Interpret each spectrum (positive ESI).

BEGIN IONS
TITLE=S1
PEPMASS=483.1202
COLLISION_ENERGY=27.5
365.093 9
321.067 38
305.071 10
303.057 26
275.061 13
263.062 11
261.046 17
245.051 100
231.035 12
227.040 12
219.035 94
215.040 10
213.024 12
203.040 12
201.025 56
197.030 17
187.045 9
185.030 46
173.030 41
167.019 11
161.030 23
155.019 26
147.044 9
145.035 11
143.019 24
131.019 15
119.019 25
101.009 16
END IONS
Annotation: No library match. Tentative formulas, best first: C22H24N2NaO7S+ (score 0.15, explains 95%). Mass differences fit C6H10O5 to 321.067, C6H12O6 to 303.057.

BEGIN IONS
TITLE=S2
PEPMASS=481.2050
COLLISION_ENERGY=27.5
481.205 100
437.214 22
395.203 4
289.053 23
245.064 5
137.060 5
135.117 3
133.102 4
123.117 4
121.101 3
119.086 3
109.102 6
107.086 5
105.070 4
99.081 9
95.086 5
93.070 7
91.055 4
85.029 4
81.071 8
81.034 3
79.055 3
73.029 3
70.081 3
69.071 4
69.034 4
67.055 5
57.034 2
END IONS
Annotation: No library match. Tentative formulas, best first: C22H34NaO10+ (score 0.15, explains 73%); C28H33O5S+ (score 0.11, explains 73%). Mass differences fit CO2 to 437.214. Low-mass fragments fit 135.117 C10H15+, 133.102 C10H13+, 123.117 C9H15+, 121.101 C9H13+, 119.086 C9H11+, 109.102 C8H13+, 107.086 C8H11+, 105.070 C8H9+, 99.081 C6H11O+, 93.070 C7H9+, 91.055 C7H7+, 85.029 C4H5O2+. Often a marker: 91.055 (benzyl or tropylium); isomers are possible.

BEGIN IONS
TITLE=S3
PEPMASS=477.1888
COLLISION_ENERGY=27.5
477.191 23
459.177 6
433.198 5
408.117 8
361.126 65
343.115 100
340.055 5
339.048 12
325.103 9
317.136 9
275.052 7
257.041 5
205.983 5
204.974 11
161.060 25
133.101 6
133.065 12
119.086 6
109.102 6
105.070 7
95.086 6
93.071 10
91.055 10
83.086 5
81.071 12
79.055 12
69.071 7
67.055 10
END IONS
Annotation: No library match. No formula scored well. Low-mass fragments fit 133.101 C10H13+, 133.065 C9H9O+, 119.086 C9H11+, 109.102 C8H13+, 105.070 C8H9+, 95.086 C7H11+.

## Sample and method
Study organism: Rhynchosia volubilis
Acquired on: Q Exactive
Study: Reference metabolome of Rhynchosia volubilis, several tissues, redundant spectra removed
